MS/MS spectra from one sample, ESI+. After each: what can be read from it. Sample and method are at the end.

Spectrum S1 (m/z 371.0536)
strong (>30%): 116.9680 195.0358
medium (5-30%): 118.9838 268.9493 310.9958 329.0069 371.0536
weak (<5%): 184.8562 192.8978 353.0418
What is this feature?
Reads as metal adduct ion. Elutes at 3.2 min.

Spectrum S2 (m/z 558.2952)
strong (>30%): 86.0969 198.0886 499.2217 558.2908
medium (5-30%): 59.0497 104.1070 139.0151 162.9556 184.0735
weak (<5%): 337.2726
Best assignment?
Fragments with one fitting formula: 104.1070 C5H14NO+, 86.0969 C5H12N+, 59.0497 C3H7O+. Elutes at 3.1 min.

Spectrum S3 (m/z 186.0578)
strong (>30%): 186.0578 [C8H12NO2S+ (precursor)]
medium (5-30%): 106.0653 [C7H8N+ loss of CH4O2S]
weak (<5%): 84.9601 88.0219 [C3H6NS+ loss of C5H6O2] 92.0209 93.0576 [C6H7N+•] 125.0000 126.0910 [C7H12NO+ loss of COS] 130.1591 168.0473 [C8H10NOS+ loss of H2O]
What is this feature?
Tentative composition C8H12NO2S+. Elutes at 3.2 min.

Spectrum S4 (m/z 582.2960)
strong (>30%): 86.0968 [C5H12N+] 148.0755 [C9H10NO+] 297.1225 337.2736 [C21H37O3+] 523.2206 582.2935 [C28H50KNO7P+ (precursor)]
medium (5-30%): 92.0219 102.0553 [C4H8NO2+] 162.9555 [C2H5KO4P+] 198.0889
Best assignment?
Tentative composition C28H50KNO7P+. A better scan would help confirm this. Elutes at 3.1 min.

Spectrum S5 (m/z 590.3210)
strong (>30%): 104.1073 [C5H14NO+] 531.2475 590.3216 [C30H50NNaO7P+ (precursor)]
medium (5-30%): 86.0969 [C5H12N+] 146.9817 [C2H5NaO4P+] 184.0733
weak (<5%): 59.0279 67.0549 407.2526 532.2512
Best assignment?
A weak lead: LPC 22:6, C30H50NO7P, [M+Na]+. Elutes at 3.1 min.

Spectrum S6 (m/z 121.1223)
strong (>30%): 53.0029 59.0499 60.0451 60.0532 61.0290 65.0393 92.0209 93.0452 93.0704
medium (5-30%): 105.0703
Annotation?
No annotation. Elutes at 3.2 min.

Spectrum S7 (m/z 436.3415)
strong (>30%): 149.0230 [C8H5O3+]
medium (5-30%): 57.0706 [C4H9+] 71.0861 [C5H11+] 99.0442 [C5H7O2+] 117.0098 165.0301 167.0336 [C8H7O4+] 183.0423 229.0025 376.2595
What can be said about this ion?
Ion C26H46NO4+, likely [M+NH4]+ of C26H42O4; structure open. Likely class: Benzene and substituted derivatives. Elutes at 3.2 min.

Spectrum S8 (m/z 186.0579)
strong (>30%): 186.0578 [C8H12NO2S+ (precursor)]
medium (5-30%): 106.0653 [C7H8N+ loss of CH4O2S]
weak (<5%): 84.9601 87.1002 88.0219 [C3H6NS+ loss of C5H6O2] 92.0218 93.0577 [C6H7N+•] 124.9997 130.1591 168.0472 [C8H10NOS+ loss of H2O]
Best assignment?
Tentative composition C8H12NO2S+. This spectrum alone may not be enough to confirm it. Elutes at 3.0 min.

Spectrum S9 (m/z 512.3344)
strong (>30%): 104.1072 [C5H14NO+] 184.0731 [C5H15NO4P+] 512.3337 [C24H51NO8P+ (precursor)]
medium (5-30%): 57.0706 [C4H9+] 60.0815 [C3H10N+] 71.0861 [C5H11+] 86.0969 [C5H12N+] 124.9997 [C2H6O4P+]
weak (<5%): 85.1017 494.3201
What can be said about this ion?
A weak lead: LPC 16:0;O, C24H50NO8P, [M+H]+. Elutes at 3.2 min.

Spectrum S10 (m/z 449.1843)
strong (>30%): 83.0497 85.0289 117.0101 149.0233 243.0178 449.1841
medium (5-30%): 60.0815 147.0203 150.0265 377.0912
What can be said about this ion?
Fragments with one fitting formula: 85.0289 C4H5O2+, 83.0497 C5H7O+. Often a marker: 85.0289 (the acylcarnitine marker); isomers are possible. Elutes at 3.2 min.

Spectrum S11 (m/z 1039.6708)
strong (>30%): 184.0729 [C5H15NO4P+]
medium (5-30%): 86.0968 [C5H12N+] 124.9997 [C2H6O4P+] 520.3389 1039.6703 [C52H101N2O14P2+ (precursor)]
weak (<5%): 98.9843 104.1072 185.0765 521.3423
Best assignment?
Tentative composition C52H101N2O14P2+. Elutes at 3.1 min.

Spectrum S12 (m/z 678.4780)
strong (>30%): 71.0861 [C5H11+] 89.0601 [C4H9O2+] 133.0857 [C6H13O3+] 678.4770 [C35H68NO11+ (precursor)]
medium (5-30%): 85.1016 [C6H13+] 87.0445 [C4H7O2+] 121.0646 [C8H9O+] 247.2055 [C17H27O+] 291.2312 661.4496
Best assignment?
Tentatively CC(C)CCCCCCc1ccc(OCCOCCOCCOCCOCCOCCOCCOCCOCCOCCO)cc1 or a related isomer (C35H64O11, [M+NH4]+). Elutes at 3.1 min.
Ranked candidates for C35H64O11 [M+NH4]+: CCCCCCCCCc1ccc(OCCOCCOCCOCCOCCOCCOCCOCCOCCOCCO)cc1 29%; CCCCCCC(C)(C)c1ccc(OCCOCCOCCOCCOCCOCCOCCOCCOCCOCCO)cc1 14%; CC(C)C(C)CC(C)(C)c1ccc(OCCOCCOCCOCCOCCOCCOCCOCCOCCOCCO)cc1 6%; CC(C)CCCCCCc1ccc(OCCOCCOCCOCCOCCOCCOCCOCCOCCOCCO)cc1 3%; something else 48%

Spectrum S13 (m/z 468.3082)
strong (>30%): 86.0969 [C5H12N+] 104.1072 [C5H14NO+] 146.9814 184.0730 [C5H15NO4P+]
medium (5-30%): 60.0815 [C3H10N+] 97.0052 [CH6O3P+] 120.0809 [C8H10N+] 124.9996 [C2H6O4P+] 409.2090
weak (<5%): 450.2982 [C22H45NO6P+ loss of H2O]
Identity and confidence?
Composition C22H47NO7P+; not identified further. Elutes at 3.1 min.

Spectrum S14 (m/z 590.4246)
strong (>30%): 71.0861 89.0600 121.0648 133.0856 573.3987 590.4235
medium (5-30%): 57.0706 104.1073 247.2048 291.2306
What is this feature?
Neutral losses: NH3 to 573.3987. Fragments with one fitting formula: 121.0648 C8H9O+, 104.1073 C5H14NO+, 89.0600 C4H9O2+, 71.0861 C5H11+. Often a marker: 104.1073 (choline), 89.0600 (polyethylene glycol unit); isomers are possible. Elutes at 3.2 min.

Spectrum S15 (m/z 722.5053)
strong (>30%): 89.0601 [C4H9O2+] 133.0858 [C6H13O3+] 722.5032 [C37H72NO12+ (precursor)]
medium (5-30%): 59.0499 [C3H7O+] 71.0861 [C5H11+] 87.0446 [C4H7O2+] 92.0211 247.2054 [C17H27O+] 291.2309 705.4741
What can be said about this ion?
Tentatively CCCCCCCCCc1ccc(OCCOCCOCCOCCOCCOCCOCCOCCOCCOCCOCCO)cc1 or a related isomer (C37H68O12, [M+NH4]+). Elutes at 3.1 min.
Ranked candidates for C37H68O12 [M+NH4]+: CCCCCCCCCc1ccc(OCCOCCOCCOCCOCCOCCOCCOCCOCCOCCOCCO)cc1 37%; CCCCCCC(C)(C)c1ccc(OCCOCCOCCOCCOCCOCCOCCOCCOCCOCCOCCO)cc1 11%; CCC(C)CCC(CC)c1ccc(OCCOCCOCCOCCOCCOCCOCCOCCOCCOCCOCCO)cc1 6%; something else 46%

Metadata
Sample origin: Homo sapiens
Instrument: Q-Exactive MS
Study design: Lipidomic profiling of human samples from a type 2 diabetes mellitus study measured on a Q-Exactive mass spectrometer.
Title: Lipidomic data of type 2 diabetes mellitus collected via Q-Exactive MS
